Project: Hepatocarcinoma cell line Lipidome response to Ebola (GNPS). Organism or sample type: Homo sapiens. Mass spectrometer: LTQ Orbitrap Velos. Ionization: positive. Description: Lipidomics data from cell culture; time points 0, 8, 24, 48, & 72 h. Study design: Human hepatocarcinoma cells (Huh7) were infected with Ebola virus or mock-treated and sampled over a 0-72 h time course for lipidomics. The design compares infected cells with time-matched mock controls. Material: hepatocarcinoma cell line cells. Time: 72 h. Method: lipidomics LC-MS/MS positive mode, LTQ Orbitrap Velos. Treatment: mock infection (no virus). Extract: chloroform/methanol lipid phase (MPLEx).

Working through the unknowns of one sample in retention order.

{"Title": "S1", "RetentionTimeS": 1066, "Pepmass": 778.5300, "mz_values": [146.9819, 184.0735, 439.2228, 465.2378, 573.4879, 595.4703, 719.4623, 778.5363], "intensity_values": [505, 39, 21, 21, 259, 999, 407, 222], "ann": ["C2H5NaO4P+", "", "", "", "C37H65O4+", "", "C39H69NaO8P+", "C42H78NNaO8P+ (precursor)"]}
Annotation: Best ion formula, uncertain: C42H78NNaO8P+. Estimated probability 0.51.

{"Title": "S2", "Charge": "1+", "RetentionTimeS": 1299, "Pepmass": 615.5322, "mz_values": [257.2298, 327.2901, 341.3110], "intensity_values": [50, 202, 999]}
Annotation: Best ion formula, uncertain: C40H71O4+. This scan alone may not settle the call. Much of the strong signal is not assigned to this ion.

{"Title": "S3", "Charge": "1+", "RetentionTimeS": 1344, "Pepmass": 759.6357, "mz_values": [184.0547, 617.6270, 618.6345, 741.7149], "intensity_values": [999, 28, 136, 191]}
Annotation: Best ion formula, uncertain: C43H88N2O6P+. This scan alone may not settle the call. Much of the strong signal is not assigned to this ion.

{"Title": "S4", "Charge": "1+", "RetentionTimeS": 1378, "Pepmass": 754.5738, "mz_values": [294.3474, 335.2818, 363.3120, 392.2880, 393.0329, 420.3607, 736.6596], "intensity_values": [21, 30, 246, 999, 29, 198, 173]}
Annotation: Best ion formula, uncertain: C43H81NO7P+. Much of the strong signal is not assigned to this ion.

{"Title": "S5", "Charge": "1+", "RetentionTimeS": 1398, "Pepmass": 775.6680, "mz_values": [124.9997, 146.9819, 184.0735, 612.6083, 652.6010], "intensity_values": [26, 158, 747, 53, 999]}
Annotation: Best ion formula, uncertain: C44H92N2O6P+.

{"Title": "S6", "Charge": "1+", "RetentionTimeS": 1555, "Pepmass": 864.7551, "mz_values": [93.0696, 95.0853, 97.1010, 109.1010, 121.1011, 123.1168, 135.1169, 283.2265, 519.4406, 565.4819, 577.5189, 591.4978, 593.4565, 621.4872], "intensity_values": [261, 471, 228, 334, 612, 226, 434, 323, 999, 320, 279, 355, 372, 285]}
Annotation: Small ions: 135.1169 C10H15+, 123.1168 C9H15+, 121.1011 C9H13+, 109.1010 C8H13+, 97.1010 C7H13+, 95.0853 C7H11+, 93.0696 C7H9+. No formula scored well. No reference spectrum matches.

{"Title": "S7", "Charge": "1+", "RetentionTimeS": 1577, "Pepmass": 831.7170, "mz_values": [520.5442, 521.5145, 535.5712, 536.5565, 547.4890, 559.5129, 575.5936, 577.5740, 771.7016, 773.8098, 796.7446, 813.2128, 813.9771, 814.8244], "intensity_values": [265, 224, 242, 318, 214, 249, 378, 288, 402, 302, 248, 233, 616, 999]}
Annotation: Best ion formula, uncertain: C51H95N2O6+. Another ion of the same compound would help confirm this.

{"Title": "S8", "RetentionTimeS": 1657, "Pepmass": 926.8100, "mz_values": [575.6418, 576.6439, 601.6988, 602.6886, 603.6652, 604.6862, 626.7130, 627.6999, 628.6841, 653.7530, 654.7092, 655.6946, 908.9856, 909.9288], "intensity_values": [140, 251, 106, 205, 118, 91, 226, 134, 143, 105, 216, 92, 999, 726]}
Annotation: Best ion formula, uncertain: C59H106NO6+. What was isolated is the M+2 isotope of that ion.
